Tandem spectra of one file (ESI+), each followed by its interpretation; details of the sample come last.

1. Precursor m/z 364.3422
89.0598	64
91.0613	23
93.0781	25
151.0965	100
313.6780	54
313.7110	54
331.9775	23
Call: Tentative composition C20H46NO4+. Retention time: 719 s.

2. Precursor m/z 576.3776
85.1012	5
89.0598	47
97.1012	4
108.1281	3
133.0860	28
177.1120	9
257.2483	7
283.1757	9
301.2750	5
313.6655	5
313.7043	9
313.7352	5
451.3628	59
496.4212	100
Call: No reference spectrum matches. Formula: undetermined. Losses from the precursor: SO3 to 496.4212. Small ions: 133.0860 C6H13O3+, 89.0598 C4H9O2+. Commonly read as 133.0860 (polyethylene glycol unit), 89.0598 (polyethylene glycol unit), though other structures fit. Retention time: 723 s.

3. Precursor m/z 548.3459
85.1015	15	C6H13+
89.0599	100	C4H9O2+
97.1011	4
99.1170	3
111.1169	3
117.0908	3
133.0861	48	C6H13O3+
177.1123	17	C8H17O4+
213.2230	3
257.2477	9	C16H33O2+
283.1762	13	C12H27O7+
301.2726	3
451.3636	58	C24H51O7+ loss of H3NO3S
468.3898	9
Call: [M+NH4]+ of C24H50O10S; a weak lead is CCCCCCCCCCCCOCCOCCOCCOCCOCCOCCOS(=O)(=O)O or something close to it. Retention time: 726 s.
Structure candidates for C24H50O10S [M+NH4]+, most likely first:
CCCCCCCCCCCCOCCOCCOCCOCCOCCOCCOS(=O)(=O)O 0.70
none of these 0.30

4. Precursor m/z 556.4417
83.0856	5	C6H11+
85.1013	9	C6H13+
89.0598	100	C4H9O2+
97.1009	4	C7H13+
111.1166	5	C8H15+
117.0908	7	C6H13O2+
133.0861	47	C6H13O3+
177.1121	12	C8H17O4+
257.2469	5	C16H33O2+
313.6740	6
313.7087	8
361.0724	4
405.4463	4
539.4168	12	C28H59O9+ loss of NH3
Call: [M+NH4]+ of C28H58O9; a weak lead is Octaethylene glycol monododecyl ether, CCCCCCCCCCCCOCCOCCOCCOCCOCCOCCOCCOCCO or something close to it. Likely class: Organooxygen compounds. Retention time: 731 s.
Structure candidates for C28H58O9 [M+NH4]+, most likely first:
Octaethylene glycol monododecyl ether, CCCCCCCCCCCCOCCOCCOCCOCCOCCOCCOCCOCCO 0.56
none of these 0.44

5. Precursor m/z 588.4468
81.0701	16	C6H9+
83.0857	15	C6H11+
85.0651	34	C5H9O+
95.0856	19	C7H11+
97.1014	40	C7H13+
107.0857	23	C8H11+
109.1015	13	C8H13+
125.0963	70	C8H13O+
135.0806	18	C9H11O+
153.0910	12	C9H13O2+
203.1281	41	C10H19O4+
343.2119	100	C18H31O6+
369.3007	86	C22H41O4+
469.3523	85	C27H49O6+ loss of C5H13NO2
Call: Tentative composition C32H62NO8+. Retention time: 736 s.

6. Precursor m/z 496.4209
83.0858	5	C6H11+
85.1014	15	C6H13+
89.0599	100
91.8895	3
91.8942	5
97.1012	8	C7H13+
133.0860	54
177.1128	15
239.1474	3
268.0548	3
283.1758	15	C12H27O7+
285.2798	9
393.3917	3
479.3922	22
Call: [M+NH4]+ of C26H54O7; a weak lead is 3,6,9,12,15,18-Hexaoxadotriacontan-1-ol, CCCCCCCCCCCCCCOCCOCCOCCOCCOCCOCCO or something close to it. Retention time: 774 s.
Structure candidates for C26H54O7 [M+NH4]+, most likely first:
3,6,9,12,15,18-Hexaoxadotriacontan-1-ol, CCCCCCCCCCCCCCOCCOCCOCCOCCOCCOCCO 0.56
none of these 0.44

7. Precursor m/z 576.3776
83.0856	3
85.1013	12	C6H13+
87.0443	2
89.0598	100	C4H9O2+
91.8909	2
97.1013	4
117.0910	5	C6H13O2+
133.0860	49	C6H13O3+
177.1119	12	C8H17O4+
283.1755	14	C12H27O7+
285.2776	8
435.3702	3
479.3950	51	C26H55O7+ loss of H3NO3S
496.4222	5
Call: [M+NH4]+ of C26H54O10S; a weak lead is CCCCCCCCCCCCCCOCCOCCOCCOCCOCCOCCOS(=O)(=O)O or something close to it. Likely class: Organic sulfuric acids and derivatives. Retention time: 774 s.
Structure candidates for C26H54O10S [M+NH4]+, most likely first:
CCCCCCCCCCCCCCOCCOCCOCCOCCOCCOCCOS(=O)(=O)O 0.53
none of these 0.47

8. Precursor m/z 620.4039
85.1015	16	C6H13+
89.0599	100	C4H9O2+
97.1012	5	C7H13+
111.1166	5	C8H15+
117.0912	5	C6H13O2+
133.0861	54	C6H13O3+
177.1121	17	C8H17O4+
283.1781	4
285.2785	8	C18H37O2+
327.2010	14	C14H31O8+
329.3065	6
523.3464	4
523.4205	50	C28H59O8+ loss of H3NO3S
540.4486	14
Call: Likely CCCCCCCCCCCCCCOCCOCCOCCOCCOCCOCCOCCOS(=O)(=O)O or a close isomer (C28H58O11S, [M+NH4]+). Retention time: 774 s.
Structure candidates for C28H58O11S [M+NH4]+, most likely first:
CCCCCCCCCCCCCCOCCOCCOCCOCCOCCOCCOCCOS(=O)(=O)O 0.72
none of these 0.28

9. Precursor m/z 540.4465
83.0855	6	C6H11+
85.1014	15	C6H13+
89.0599	100
95.0852	5	C7H11+
97.1013	5	C7H13+
133.0860	48
177.1126	19
210.1848	6	C13H24NO+
313.2740	53
313.6970	6
313.7302	7
327.2024	8	C14H31O8+
329.3051	5
523.4244	10
Call: [M+NH4]+ of C28H58O8; a weak lead is CCCCCCCCCCCCCCOCCOCCOCCOCCOCCOCCOCCO or something close to it. Likely class: Organooxygen compounds. Retention time: 774 s.
Structure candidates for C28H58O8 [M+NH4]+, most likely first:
CCCCCCCCCCCCCCOCCOCCOCCOCCOCCOCCOCCO 0.51
none of these 0.49

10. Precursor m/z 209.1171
79.0545	12	C6H7+ loss of C6H10O3
93.0701	18	C7H9+ loss of C5H8O3
105.0701	14	C8H9+ loss of C4H8O3
107.0857	31	C8H11+ loss of C4H6O3
121.0649	17	C8H9O+ loss of C4H8O2
121.1013	26	C9H13+ loss of C3H4O3
131.0857	58	C10H11+ loss of C2H6O3
135.0803	18	C9H11O+ loss of C3H6O2
145.1014	27	C11H13+ loss of CH2O2 + H2O
149.0963	100	C10H13O+ loss of C2H4O2
163.1121	34	C11H15O+ loss of CH2O2
167.1070	18	C10H15O2+ loss of C2H2O
191.1065	31	C12H15O2+ loss of H2O
209.1169	42	precursor
Call: [M+H-H2O]+ of C12H18O4; a weak lead is 12-hydroxyjasmonic acid, O=C(O)CC1CCC(=O)C1CC=CCCO or something close to it. Retention time: 900 s.
Structure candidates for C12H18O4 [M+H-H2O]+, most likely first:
12-hydroxyjasmonic acid, O=C(O)CC1CCC(=O)C1CC=CCCO 0.11
4'-hydroxyjasmonic acid, CC(O)C=CCC1C(=O)CCC1CC(=O)O 0.06
none of these 0.83

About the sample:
Source given for the study: Ocean Environmental Samples
MS platform: Q Exactive
Setting: ocean, CCE P2107 cruise
Method: Q Exactive
Title: 220420 CCEP2107JA EnvMetabOrbi
Repository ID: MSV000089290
